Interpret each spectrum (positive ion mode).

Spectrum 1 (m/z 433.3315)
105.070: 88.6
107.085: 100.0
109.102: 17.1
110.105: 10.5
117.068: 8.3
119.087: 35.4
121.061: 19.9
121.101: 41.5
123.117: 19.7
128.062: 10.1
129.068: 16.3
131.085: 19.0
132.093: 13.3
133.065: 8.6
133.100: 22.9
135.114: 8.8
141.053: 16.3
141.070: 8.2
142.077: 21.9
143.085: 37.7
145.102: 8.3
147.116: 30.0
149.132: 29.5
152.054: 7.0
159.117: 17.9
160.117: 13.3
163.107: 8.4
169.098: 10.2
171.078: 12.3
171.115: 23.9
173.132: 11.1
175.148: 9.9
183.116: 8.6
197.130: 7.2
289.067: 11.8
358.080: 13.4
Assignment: By mass alone: 163.107 C6H15N2O3+, 149.132 C11H17+, 147.116 C11H15+, 143.085 C11H11+, 141.070 C11H9+, 131.085 C10H11+, 123.117 C9H15+, 107.085 C8H11+, 105.070 C8H9+. Candidate ion formulas, none certain: C27H45O4+ (59% of fragment height). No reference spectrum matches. RT = 13.4 min

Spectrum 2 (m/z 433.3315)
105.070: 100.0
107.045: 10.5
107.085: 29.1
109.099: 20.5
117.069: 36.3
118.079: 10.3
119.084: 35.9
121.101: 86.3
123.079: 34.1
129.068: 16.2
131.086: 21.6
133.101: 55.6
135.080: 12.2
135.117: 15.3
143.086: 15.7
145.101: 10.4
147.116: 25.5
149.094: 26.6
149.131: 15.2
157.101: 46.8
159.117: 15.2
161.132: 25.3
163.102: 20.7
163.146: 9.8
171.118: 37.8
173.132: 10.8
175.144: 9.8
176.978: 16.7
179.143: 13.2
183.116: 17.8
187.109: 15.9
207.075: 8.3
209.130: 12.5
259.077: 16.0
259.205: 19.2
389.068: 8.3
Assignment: Best ion formula, uncertain: C27H45O4+. RT = 13.4 min.
Assigned peaks: 105.070 C8H9+ | 107.085 C8H11+ | 117.069 C9H9+ | 119.084 C9H11+ | 123.079 C8H11O+ | 131.086 C10H11+ | 135.080 C9H11O+ | 135.117 C10H15+ | 145.101 C11H13+ | 147.116 C11H15+ | 149.131 C11H17+ | 157.101 C12H13+ | 159.117 C12H15+ | 161.132 C12H17+ | 173.132 C13H17+ | 179.143 C12H19O+ | 183.116 C14H15+ | 259.205 C18H27O+

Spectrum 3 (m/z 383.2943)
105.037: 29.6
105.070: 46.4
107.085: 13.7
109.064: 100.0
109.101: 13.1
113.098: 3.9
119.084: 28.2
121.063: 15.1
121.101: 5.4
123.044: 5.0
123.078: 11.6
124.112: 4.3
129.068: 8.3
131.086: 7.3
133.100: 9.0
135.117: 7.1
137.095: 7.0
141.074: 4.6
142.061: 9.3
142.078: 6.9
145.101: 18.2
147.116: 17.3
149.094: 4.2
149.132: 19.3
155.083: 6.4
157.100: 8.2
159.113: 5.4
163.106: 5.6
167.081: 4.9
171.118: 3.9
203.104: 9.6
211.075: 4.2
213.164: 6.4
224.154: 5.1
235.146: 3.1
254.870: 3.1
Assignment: By mass alone: 157.100 C12H13+, 149.132 C11H17+, 147.116 C11H15+, 123.044 C7H7O2+, 109.101 C8H13+, 109.064 C7H9O+, 107.085 C8H11+, 105.070 C8H9+. Candidate ion formulas, none certain: C26H39O2+ (48% of fragment height). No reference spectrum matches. RT = 13.4 min

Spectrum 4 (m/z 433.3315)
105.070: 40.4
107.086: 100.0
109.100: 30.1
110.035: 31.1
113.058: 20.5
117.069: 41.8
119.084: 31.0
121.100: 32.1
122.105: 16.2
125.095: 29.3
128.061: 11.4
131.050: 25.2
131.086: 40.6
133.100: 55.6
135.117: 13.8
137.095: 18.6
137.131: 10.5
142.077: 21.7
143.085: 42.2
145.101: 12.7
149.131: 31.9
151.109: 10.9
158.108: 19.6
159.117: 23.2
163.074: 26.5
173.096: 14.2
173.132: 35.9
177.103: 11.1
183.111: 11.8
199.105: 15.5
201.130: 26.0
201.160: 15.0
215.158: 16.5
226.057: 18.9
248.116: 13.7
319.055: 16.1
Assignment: By mass alone: 173.132 C13H17+, 149.131 C11H17+, 143.085 C11H11+, 137.131 C10H17+, 125.095 C8H13O+, 117.069 C9H9+, 107.086 C8H11+. Candidate ion formulas, none certain: C27H45O4+ (53% of fragment height). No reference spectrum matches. RT = 13.4 min

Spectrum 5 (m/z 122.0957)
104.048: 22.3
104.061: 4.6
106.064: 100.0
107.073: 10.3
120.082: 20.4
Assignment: By mass alone: 106.064 C7H8N+. Candidate ion formulas, none certain: C8H12N+ (41% of fragment height). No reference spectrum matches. RT = 13.4 min

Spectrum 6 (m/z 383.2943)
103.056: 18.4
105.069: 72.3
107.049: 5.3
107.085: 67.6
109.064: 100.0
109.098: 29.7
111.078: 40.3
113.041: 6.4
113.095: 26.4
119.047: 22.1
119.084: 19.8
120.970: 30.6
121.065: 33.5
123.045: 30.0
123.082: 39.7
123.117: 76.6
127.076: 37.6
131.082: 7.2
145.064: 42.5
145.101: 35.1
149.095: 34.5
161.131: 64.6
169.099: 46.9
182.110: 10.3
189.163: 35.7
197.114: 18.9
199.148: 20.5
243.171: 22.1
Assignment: Best ion formula, uncertain: C26H39O2+. RT = 13.5 min.
Assigned peaks: 105.069 C8H9+ | 107.049 C7H7O+ | 107.085 C8H11+ | 109.064 C7H9O+ | 113.095 C7H13O+ | 123.117 C9H15+ | 145.064 C10H9O+ | 145.101 C11H13+ | 149.095 C10H13O+ | 161.131 C12H17+ | 169.099 C13H13+ | 189.163 C14H21+ | 199.148 C15H19+

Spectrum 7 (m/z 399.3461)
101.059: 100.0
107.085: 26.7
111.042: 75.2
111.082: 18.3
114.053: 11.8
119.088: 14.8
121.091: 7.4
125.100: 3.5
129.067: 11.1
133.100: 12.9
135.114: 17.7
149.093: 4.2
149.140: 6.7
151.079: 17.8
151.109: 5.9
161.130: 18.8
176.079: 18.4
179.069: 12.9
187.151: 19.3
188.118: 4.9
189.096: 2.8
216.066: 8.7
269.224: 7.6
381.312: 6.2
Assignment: Best ion formula, uncertain: C24H47O4+. Some main peaks are unassigned, so the spectrum may be mixed. RT = 13.5 min

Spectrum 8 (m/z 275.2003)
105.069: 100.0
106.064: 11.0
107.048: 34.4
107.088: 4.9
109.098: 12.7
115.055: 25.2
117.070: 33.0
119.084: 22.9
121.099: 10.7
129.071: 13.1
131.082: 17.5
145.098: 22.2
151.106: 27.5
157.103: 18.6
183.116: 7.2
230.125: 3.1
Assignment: By mass alone: 117.070 C9H9+, 105.069 C8H9+. Formula: undetermined. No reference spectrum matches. RT = 13.5 min

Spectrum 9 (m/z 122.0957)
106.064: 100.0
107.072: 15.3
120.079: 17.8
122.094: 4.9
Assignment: [M+H]+ of C8H11N; best candidate, uncertain: N,N-Dimethylaniline, CN(C)c1ccccc1. Class: Pyridines and derivatives. RT = 13.5 min.
Ranked candidates for C8H11N [M+H]+: N,N-Dimethylaniline, CN(C)c1ccccc1 58% | 2,4,6-Trimethylpyridine, Cc1cc(C)nc(C)c1 5% | not listed 37%
Assigned peaks: 106.064 C7H8N+ | 107.072 C7H9N+• | 122.094 precursor

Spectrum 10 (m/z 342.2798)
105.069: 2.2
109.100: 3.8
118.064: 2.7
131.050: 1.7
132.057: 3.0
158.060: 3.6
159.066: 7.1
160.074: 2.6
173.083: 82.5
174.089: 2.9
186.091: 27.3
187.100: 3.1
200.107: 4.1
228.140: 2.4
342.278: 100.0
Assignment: [M+H]+ of C23H35NO; a weak lead is Dihydroevocarpine, CCCCCCCCCCCCCc1cc(=O)c2ccccc2n1C or something close to it. RT = 13.5 min.
Ranked candidates for C23H35NO [M+H]+: Dihydroevocarpine, CCCCCCCCCCCCCc1cc(=O)c2ccccc2n1C 61% | not listed 39%
Assigned peaks: 109.100 C8H13+ | 158.060 C10H8NO+ | 173.083 C11H11NO+• | 186.091 C12H12NO+ | 342.278 precursor

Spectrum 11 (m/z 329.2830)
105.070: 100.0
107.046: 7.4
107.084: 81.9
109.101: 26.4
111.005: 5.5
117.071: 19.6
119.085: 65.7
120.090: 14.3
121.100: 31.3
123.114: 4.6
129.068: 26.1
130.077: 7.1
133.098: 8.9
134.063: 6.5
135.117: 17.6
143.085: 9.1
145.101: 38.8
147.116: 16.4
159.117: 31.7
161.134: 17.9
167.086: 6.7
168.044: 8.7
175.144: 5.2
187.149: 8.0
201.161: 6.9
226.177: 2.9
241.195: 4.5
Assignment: By mass alone: 147.116 C11H15+, 143.085 C11H11+, 135.117 C10H15+, 119.085 C9H11+, 109.101 C8H13+, 105.070 C8H9+. Formula: undetermined. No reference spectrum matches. RT = 13.5 min

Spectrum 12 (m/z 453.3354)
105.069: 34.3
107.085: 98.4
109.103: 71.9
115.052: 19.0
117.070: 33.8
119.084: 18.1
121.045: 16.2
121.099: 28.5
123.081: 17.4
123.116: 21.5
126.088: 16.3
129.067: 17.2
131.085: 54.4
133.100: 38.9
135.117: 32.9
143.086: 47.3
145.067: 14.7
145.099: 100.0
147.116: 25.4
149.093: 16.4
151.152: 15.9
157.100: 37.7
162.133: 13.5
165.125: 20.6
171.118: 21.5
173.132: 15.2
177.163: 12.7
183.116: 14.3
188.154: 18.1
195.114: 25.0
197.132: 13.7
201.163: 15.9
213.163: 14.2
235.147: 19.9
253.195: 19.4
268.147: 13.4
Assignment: The ion is C30H45O3+. RT = 13.6 min

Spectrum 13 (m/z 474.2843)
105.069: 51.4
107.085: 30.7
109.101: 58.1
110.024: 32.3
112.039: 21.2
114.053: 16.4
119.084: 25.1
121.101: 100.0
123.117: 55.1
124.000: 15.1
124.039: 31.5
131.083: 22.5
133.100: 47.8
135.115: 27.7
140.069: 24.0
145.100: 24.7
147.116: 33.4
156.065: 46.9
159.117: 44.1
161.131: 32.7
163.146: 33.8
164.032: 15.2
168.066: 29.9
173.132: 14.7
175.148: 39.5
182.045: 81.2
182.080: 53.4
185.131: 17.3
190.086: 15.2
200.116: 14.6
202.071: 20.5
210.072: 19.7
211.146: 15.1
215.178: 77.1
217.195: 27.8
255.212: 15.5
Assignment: Best ion formula, uncertain: C27H40NO6+. RT = 13.6 min.
Assigned peaks: 105.069 C8H9+ | 107.085 C8H11+ | 109.101 C8H13+ | 110.024 C5H4NO2+ | 112.039 C5H6NO2+ | 119.084 C9H11+ | 123.117 C9H15+ | 124.039 C6H6NO2+ | 135.115 C10H15+ | 140.069 C7H10NO2+ | 145.100 C11H13+ | 147.116 C11H15+ | 156.065 C7H10NO3+ | 161.131 C12H17+ | 163.146 C12H19+ | 173.132 C13H17+ | 175.148 C13H19+ | 182.080 C9H12NO3+ | 185.131 C14H17+ | 202.071 C8H12NO5+ | 215.178 C16H23+

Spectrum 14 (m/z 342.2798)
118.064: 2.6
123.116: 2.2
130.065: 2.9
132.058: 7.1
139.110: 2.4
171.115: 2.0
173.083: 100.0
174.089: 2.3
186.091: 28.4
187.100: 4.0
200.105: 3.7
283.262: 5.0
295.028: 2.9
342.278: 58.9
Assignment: [M+H]+ of C23H35NO; a weak lead is Dihydroevocarpine, CCCCCCCCCCCCCc1cc(=O)c2ccccc2n1C or something close to it. RT = 13.6 min.
Ranked candidates for C23H35NO [M+H]+: Dihydroevocarpine, CCCCCCCCCCCCCc1cc(=O)c2ccccc2n1C 61% | not listed 39%
Assigned peaks: 173.083 C11H11NO+• | 186.091 C12H12NO+ | 342.278 precursor

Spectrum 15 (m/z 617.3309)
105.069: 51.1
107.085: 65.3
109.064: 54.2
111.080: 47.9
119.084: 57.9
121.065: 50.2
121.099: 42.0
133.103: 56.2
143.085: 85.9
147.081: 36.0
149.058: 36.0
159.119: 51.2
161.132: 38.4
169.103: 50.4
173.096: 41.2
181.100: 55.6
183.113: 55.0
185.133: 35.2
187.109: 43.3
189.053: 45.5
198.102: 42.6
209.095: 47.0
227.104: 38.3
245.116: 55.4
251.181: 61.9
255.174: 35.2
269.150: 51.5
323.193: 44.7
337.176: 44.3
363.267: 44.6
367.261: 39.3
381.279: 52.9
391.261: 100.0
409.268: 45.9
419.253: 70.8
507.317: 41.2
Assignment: Best ion formula, uncertain: C34H49O10+. RT = 13.6 min.
Assigned peaks: 105.069 C8H9+ | 107.085 C8H11+ | 109.064 C7H9O+ | 111.080 C7H11O+ | 119.084 C9H11+ | 121.065 C8H9O+ | 143.085 C11H11+ | 149.058 C9H9O2+ | 161.132 C12H17+ | 173.096 C12H13O+ | 181.100 C14H13+ | 189.053 C11H9O3+ | 198.102 C14H14O+• | 209.095 C15H13O+ | 245.116 C15H17O3+ | 363.267 C26H35O+ | 367.261 C25H35O2+ | 391.261 C27H35O2+

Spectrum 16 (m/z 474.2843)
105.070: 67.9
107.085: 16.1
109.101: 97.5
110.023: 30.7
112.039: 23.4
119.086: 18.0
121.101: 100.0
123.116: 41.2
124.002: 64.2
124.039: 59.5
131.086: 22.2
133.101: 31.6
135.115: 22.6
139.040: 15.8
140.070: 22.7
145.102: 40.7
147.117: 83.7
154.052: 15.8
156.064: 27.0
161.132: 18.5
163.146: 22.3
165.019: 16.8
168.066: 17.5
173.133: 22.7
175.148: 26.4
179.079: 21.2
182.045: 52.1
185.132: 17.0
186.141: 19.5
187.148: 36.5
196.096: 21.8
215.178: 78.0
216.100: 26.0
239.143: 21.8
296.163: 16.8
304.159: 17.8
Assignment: Best ion formula, uncertain: C27H40NO6+. RT = 13.6 min.
Assigned peaks: 105.070 C8H9+ | 107.085 C8H11+ | 109.101 C8H13+ | 110.023 C5H4NO2+ | 112.039 C5H6NO2+ | 119.086 C9H11+ | 123.116 C9H15+ | 124.039 C6H6NO2+ | 131.086 C10H11+ | 140.070 C7H10NO2+ | 147.117 C11H15+ | 156.064 C7H10NO3+ | 161.132 C12H17+ | 173.133 C13H17+ | 185.132 C14H17+ | 187.148 C14H19+ | 196.096 C10H14NO3+ | 215.178 C16H23+ | 216.100 C13H14NO2+ | 296.163 C19H22NO2+

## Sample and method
Organism: Oldenlandia diffusa
MS platform: 6545 Q-TOF LC/MS
Preparation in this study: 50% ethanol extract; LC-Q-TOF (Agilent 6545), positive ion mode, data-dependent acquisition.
Extract: 50% ethanol
Material: herbal medicine (traditional Chinese medicine) extract
Project: TCM BHSSC 50% EtOH extract Positive ion data
Tags: TCM, 50% EtOH extract
